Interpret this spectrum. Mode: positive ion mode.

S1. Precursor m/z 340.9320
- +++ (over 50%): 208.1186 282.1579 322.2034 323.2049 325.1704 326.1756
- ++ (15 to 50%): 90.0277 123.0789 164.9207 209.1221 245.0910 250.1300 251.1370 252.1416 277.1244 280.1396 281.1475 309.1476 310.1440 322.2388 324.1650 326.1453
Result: Likely inorganic or metal-containing ion. This scan alone may not settle the call. Confidence 0.78. RT = 0.8 min

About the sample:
Source given for the study: environmental samples
Acquired on: Q Exactive
Preparation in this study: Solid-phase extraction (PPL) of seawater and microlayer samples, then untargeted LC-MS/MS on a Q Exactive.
Material: total organic matter
Setting: seaspray mesocosm
Extract: solid-phase extraction (PPL)
Data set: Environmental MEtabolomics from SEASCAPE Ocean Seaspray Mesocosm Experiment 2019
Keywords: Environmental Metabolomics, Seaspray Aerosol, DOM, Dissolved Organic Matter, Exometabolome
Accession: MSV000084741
